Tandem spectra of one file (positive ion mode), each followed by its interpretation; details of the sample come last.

dict(spectrum="F1", parent_mz=471.3322, peakList={89.0601: 36, 93.0701: (7, "C7H9+"), 119.0493: (5, "C8H7O+"), 119.0858: (4, "C9H11+"), 121.0650: (93, "C8H9O+"), 122.0682: 9, 133.0860: 40, 135.0808: (6, "C9H11O+"), 147.0806: (33, "C10H11O+"), 149.0965: (9, "C10H13O+"), 150.0670: 5, 159.1169: (4, "C12H15+"), 163.1125: (6, "C11H15O+"), 165.0912: (55, "C10H13O2+"), 166.0947: 6, 177.1145: 12, 209.1175: (14, "C12H17O3+"), 233.1905: (100, "C16H25O+"), 234.1935: 18, 277.2163: (57, "C18H29O2+ (loss of C8H18O5)"), 278.2199: 12, 359.2064: (11, "C18H31O7+ (loss of C8H16)")})
Interpretation: Tentatively CC(C)(C)CC(C)(C)c1ccc(OCCOCCOCCOCCOCCOCCO)cc1 (C26H46O7, [M+H]+). Class: Benzene and substituted derivatives. (p = 0.64). Eluted at 6.6 min.
Ranked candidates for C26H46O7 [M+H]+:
  CC(C)(C)CC(C)(C)c1ccc(OCCOCCOCCOCCOCCOCCO)cc1, p=0.64
  none of these, p=0.36

dict(spectrum="F2", parent_mz=576.4103, peakList={89.0599: (49, "C4H9O2+"), 121.0653: (52, "C8H9O+"), 133.0859: (100, "C6H13O3+"), 134.0885: 8, 135.0810: (12, "C9H11O+"), 147.0799: (21, "C10H11O+"), 149.0964: (27, "C10H13O+"), 163.1123: (17, "C11H15O+"), 165.0909: (57, "C10H13O2+"), 166.0937: 10, 177.1129: (44, "C8H17O4+"), 209.1175: (27, "C12H17O3+"), 233.1905: (49, "C16H25O+"), 234.1936: 13, 277.2156: (100, "C18H29O2+"), 278.2199: 19, 321.2420: 14, 447.2569: 30, 448.2618: 9, 559.3848: (31, "C30H55O9+ (loss of NH3)"), 560.3852: 13, 576.4091: (13, "precursor")})
Interpretation: Tentatively Anapoe-X-114, CC(C)(C)CC(C)(C)c1ccc(OCCOCCOCCOCCOCCOCCOCCOCCO)cc1 (C30H54O9, [M+NH4]+). (p = 0.58). Eluted at 6.7 min.
Ranked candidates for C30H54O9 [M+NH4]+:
  Anapoe-X-114, CC(C)(C)CC(C)(C)c1ccc(OCCOCCOCCOCCOCCOCCOCCOCCO)cc1, p=0.58
  none of these, p=0.42

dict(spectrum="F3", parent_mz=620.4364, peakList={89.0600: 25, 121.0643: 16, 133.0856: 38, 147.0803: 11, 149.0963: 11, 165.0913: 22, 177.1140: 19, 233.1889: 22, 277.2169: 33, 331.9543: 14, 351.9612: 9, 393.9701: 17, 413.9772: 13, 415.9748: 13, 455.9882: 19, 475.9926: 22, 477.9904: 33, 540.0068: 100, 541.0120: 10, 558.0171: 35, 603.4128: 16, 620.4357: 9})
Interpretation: Composition C32H62NO10+; not identified further. This scan alone may not settle the call. Much of the strong signal is not assigned to this ion. Eluted at 6.7 min.

dict(spectrum="F4", parent_mz=366.2045, peakList={84.9601: 3, 133.1030: 3, 239.1309: (41, "C16H17NO+•"), 240.1348: 6, 257.1422: (29, "C16H19NO2+•"), 258.1463: 7, 275.1541: 13, 366.2039: (100, "precursor")})
Interpretation: Likely Piperolein B, O=C(CCCCCCC=Cc1ccc2c(c1)OCO2)N1CCCCC1 (C21H29NO3, [M+Na]+). Class: Benzodioxoles. This ion alone may not settle the call. (p = 0.76). Eluted at 6.8 min.

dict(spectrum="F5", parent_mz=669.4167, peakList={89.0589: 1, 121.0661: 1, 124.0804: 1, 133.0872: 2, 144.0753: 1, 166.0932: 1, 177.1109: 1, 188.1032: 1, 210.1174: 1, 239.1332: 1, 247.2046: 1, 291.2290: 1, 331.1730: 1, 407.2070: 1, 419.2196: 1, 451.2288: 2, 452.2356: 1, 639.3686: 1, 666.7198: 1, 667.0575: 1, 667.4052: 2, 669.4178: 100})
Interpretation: Ion formula probably C34H62NaO11+. This ion alone may not settle the call. Eluted at 6.8 min.

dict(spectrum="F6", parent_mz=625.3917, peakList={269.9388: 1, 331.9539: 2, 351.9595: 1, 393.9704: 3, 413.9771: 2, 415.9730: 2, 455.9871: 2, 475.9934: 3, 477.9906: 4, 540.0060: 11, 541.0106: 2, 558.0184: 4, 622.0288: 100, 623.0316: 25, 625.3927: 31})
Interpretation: Ion formula probably C32H58NaO10+. This ion alone may not settle the call. Much of the strong signal is not assigned to this ion. Eluted at 6.8 min.

dict(spectrum="F7", parent_mz=678.4800, peakList={89.0592: (49, "C4H9O2+"), 121.0653: (28, "C8H9O+"), 131.0713: (19, "C6H11O3+"), 133.0864: (100, "C6H13O3+"), 134.0920: 16, 147.0816: (31, "C10H11O+"), 165.0911: (38, "C10H13O2+"), 177.1125: (76, "C8H17O4+"), 193.1244: 17, 209.1151: 23, 247.2072: 71, 248.2089: 13, 253.1399: 11, 265.1693: 10, 273.2246: 18, 291.2342: 65, 292.2361: 25, 335.2582: (16, "C21H35O3+"), 535.3126: (11, "C26H47O11+ (loss of C9H21N)"), 661.4531: (40, "C35H65O11+ (loss of NH3)"), 662.4525: 21, 678.4811: (34, "precursor")})
Interpretation: Tentatively CCCCCCCCCc1ccc(OCCOCCOCCOCCOCCOCCOCCOCCOCCOCCO)cc1 or a related isomer (C35H64O11, [M+NH4]+). Class: Phenol ethers. This scan alone may not settle the call. (p = 0.52). Eluted at 6.9 min.
Ranked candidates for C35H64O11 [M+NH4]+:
  CCCCCCCCCc1ccc(OCCOCCOCCOCCOCCOCCOCCOCCOCCOCCO)cc1, p=0.30
  CC(C)CC(C)CC(C)c1ccc(OCCOCCOCCOCCOCCOCCOCCOCCOCCOCCO)cc1, p=0.05
  CCC(C)CCC(CC)c1ccc(OCCOCCOCCOCCOCCOCCOCCOCCOCCOCCO)cc1, p=0.05
  CCCCCCC(C)(C)c1ccc(OCCOCCOCCOCCOCCOCCOCCOCCOCCOCCO)cc1, p=0.03
  CC(C)CCCCCCc1ccc(OCCOCCOCCOCCOCCOCCOCCOCCOCCOCCO)cc1, p=0.03
  none of these, p=0.54

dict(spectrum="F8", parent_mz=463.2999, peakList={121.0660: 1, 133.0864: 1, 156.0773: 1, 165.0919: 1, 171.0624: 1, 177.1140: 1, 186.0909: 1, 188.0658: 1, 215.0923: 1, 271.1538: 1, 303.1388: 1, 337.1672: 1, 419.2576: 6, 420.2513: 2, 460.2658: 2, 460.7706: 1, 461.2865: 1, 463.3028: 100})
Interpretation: By mass alone: 156.0773 C6H10N3O2+, 133.0864 C6H13O3+. Commonly read as 133.0864 (polyethylene glycol unit), though other structures fit. Eluted at 6.9 min.

dict(spectrum="F9", parent_mz=283.2639, peakList={67.0554: 24, 69.0709: (39, "C5H9+"), 79.0550: (38, "C6H7+"), 81.0702: (51, "C6H9+"), 83.0856: (69, "C6H11+"), 91.0548: (20, "C7H7+ (loss of C11H28O2)"), 93.0701: (62, "C7H9+ (loss of C11H26O2)"), 95.0859: (89, "C7H11+ (loss of C11H24O2)"), 97.0649: (58, "C6H9O+ (loss of C12H26O)"), 97.1018: (55, "C7H13+ (loss of C11H22O2)"), 107.0856: (83, "C8H11+ (loss of C10H24O2)"), 109.1017: (41, "C8H13+ (loss of C10H22O2)"), 111.0801: (28, "C7H11O+ (loss of C11H24O)"), 121.1015: (75, "C9H13+ (loss of C9H22O2)"), 125.0963: (34, "C8H13O+ (loss of C10H22O)"), 135.1173: (100, "C10H15+ (loss of C8H20O2)"), 139.1122: (30, "C9H15O+ (loss of C9H20O)"), 149.1323: (69, "C11H17+ (loss of C7H18O2)"), 153.1263: 24, 163.1486: 39, 167.1422: 19, 177.1626: 18})
Interpretation: Ion C18H35O2+, likely [M+H]+ of C18H34O2; structure open. Class: Fatty Acyls. (p = 0.86). Eluted at 7.0 min.

dict(spectrum="F10", parent_mz=419.2776, peakList={81.0718: 1, 95.0863: 1, 137.0599: (41, "C8H9O2+"), 138.0639: 6, 142.0644: 1, 149.0253: 1, 155.0701: 1, 177.0910: (3, "C11H13O2+"), 191.1080: 2, 203.1015: 2, 207.0993: 2, 217.1236: 2, 231.1365: 1, 277.0823: 2, 293.1368: (5, "C14H22NaO5+ (loss of C9H18)"), 321.2141: 3, 322.2118: 2, 339.2264: 5, 340.2286: 1, 357.2309: 2, 358.2335: 1, 419.2767: (100, "precursor")})
Interpretation: Ion formula probably C23H40NaO5+. This scan alone may not settle the call. (p = 0.72). Eluted at 7.1 min.

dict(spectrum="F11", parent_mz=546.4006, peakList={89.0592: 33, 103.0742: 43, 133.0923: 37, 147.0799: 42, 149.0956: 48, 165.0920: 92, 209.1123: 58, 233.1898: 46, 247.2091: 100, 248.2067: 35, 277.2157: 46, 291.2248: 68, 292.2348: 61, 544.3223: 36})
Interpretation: Ion formula probably C29H56NO8+. Eluted at 7.1 min.

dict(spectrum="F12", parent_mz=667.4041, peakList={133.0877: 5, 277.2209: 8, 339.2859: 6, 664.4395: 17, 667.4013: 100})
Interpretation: Composition C34H60NaO11+; not identified further. This ion alone may not settle the call. Eluted at 7.1 min.

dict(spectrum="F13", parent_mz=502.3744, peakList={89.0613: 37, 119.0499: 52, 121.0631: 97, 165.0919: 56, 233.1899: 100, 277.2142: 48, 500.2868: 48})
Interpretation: Ion formula probably C27H52NO7+. Eluted at 7.1 min.

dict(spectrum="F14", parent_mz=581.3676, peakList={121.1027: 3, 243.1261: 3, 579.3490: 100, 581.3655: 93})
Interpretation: Ion formula probably C30H54NaO9+. This ion alone may not settle the call. Eluted at 7.1 min.

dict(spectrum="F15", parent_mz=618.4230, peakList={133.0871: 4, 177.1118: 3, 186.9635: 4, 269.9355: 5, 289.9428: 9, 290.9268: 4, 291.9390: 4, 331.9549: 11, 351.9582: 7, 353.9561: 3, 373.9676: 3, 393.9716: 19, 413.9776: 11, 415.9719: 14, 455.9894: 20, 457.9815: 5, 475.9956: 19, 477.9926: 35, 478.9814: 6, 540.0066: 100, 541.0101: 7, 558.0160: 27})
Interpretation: Composition C32H60NO10+; not identified further. This scan alone may not settle the call. Much of the strong signal is not assigned to this ion. Eluted at 7.1 min.

dict(spectrum="F16", parent_mz=299.2588, peakList={67.0545: (11, "C5H7+"), 69.0711: 11, 71.0865: (31, "C5H11+"), 79.0547: (31, "C6H7+"), 81.0702: (61, "C6H9+"), 83.0851: (14, "C6H11+"), 91.0557: 11, 93.0704: (15, "C7H9+"), 95.0853: (43, "C7H11+"), 97.1012: (23, "C7H13+"), 105.0700: (14, "C8H9+ (loss of C10H26O3)"), 107.0852: (16, "C8H11+ (loss of C10H24O3)"), 109.1015: (41, "C8H13+ (loss of C10H22O3)"), 119.0860: (12, "C9H11+ (loss of C9H24O3)"), 121.1013: (11, "C9H13+ (loss of C9H22O3)"), 123.1175: (44, "C9H15+ (loss of C9H20O3)"), 133.1015: (31, "C10H13+ (loss of C8H22O3)"), 141.1275: (100, "C9H17O+ (loss of C9H18O2)"), 147.1164: (18, "C11H15+ (loss of C7H20O3)"), 161.1335: (13, "C12H17+ (loss of C6H18O3)"), 245.2258: (12, "C18H29+ (loss of 3 H2O)"), 253.2528: (16, "C17H33O+ (loss of CH2O2)")})
Interpretation: Tentatively 10-Oxooctadecanoic acid, CCCCCCCCC(=O)CCCCCCCCC(=O)O (C18H34O3, [M+H]+). Class: Fatty Acyls. (p = 0.65). Eluted at 7.2 min.
Ranked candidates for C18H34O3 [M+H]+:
  10-Oxooctadecanoic acid, CCCCCCCCC(=O)CCCCCCCCC(=O)O, p=0.65
  none of these, p=0.35

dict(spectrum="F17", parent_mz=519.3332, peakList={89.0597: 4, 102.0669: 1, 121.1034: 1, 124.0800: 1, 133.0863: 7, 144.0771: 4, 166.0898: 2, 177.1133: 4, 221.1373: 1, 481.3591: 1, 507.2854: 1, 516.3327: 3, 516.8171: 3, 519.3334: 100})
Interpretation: By mass alone: 144.0771 C5H10N3O2+, 133.0863 C6H13O3+, 89.0597 C4H9O2+. Commonly read as 133.0863 (polyethylene glycol unit), 89.0597 (polyethylene glycol unit), though other structures fit. Eluted at 7.3 min.

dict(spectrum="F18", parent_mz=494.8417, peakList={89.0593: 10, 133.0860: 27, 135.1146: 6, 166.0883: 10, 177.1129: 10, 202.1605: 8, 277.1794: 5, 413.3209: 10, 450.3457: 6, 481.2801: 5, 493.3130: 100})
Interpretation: By mass alone: 133.0860 C6H13O3+, 89.0593 C4H9O2+. Commonly read as 133.0860 (polyethylene glycol unit), though other structures fit. Eluted at 7.3 min.

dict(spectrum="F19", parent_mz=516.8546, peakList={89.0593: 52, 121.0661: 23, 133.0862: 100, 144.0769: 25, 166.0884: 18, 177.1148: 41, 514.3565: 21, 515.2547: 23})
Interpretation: By mass alone: 144.0769 C5H10N3O2+, 133.0862 C6H13O3+, 89.0593 C4H9O2+. Commonly read as 133.0862 (polyethylene glycol unit), 89.0593 (polyethylene glycol unit), though other structures fit. Eluted at 7.3 min.

dict(spectrum="F20", parent_mz=406.2356, peakList={123.0814: (9, "C8H11O+"), 151.0759: (100, "C9H11O2+"), 152.0783: 4, 191.1066: (16, "C12H15O2+"), 225.1148: 2, 406.2357: (20, "precursor")})
Interpretation: [M+Na]+ of C24H33NO3; probably guineensine, CC(C)CNC(=O)C=CC=CCCCCCCC=Cc1ccc2c(c1)OCO2 or a near isomer. Class: Benzodioxoles. This ion alone may not settle the call. (p = 0.87). Eluted at 7.4 min.

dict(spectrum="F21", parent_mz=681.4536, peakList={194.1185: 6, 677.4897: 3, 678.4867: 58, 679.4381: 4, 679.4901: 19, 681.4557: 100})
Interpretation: Ion formula probably C36H66NaO10+. This ion alone may not settle the call. Eluted at 7.7 min.

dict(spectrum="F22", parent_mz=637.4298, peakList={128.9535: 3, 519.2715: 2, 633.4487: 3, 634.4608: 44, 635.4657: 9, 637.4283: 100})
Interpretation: Composition C34H62NaO9+; not identified further. This ion alone may not settle the call. Eluted at 7.7 min.

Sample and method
Source: Homo sapiens
MS platform: maXis
Preparation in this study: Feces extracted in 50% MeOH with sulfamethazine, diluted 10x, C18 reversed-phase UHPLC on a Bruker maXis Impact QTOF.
Material: feces
Extract: 50% methanol
Clinical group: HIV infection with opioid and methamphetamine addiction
Method: C18 RP-UHPLC, Bruker maXis Impact
Treatment: with buffer
Dataset: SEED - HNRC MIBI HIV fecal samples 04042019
Keywords: CMI, SEED, HIV, fecal, Human
Accession: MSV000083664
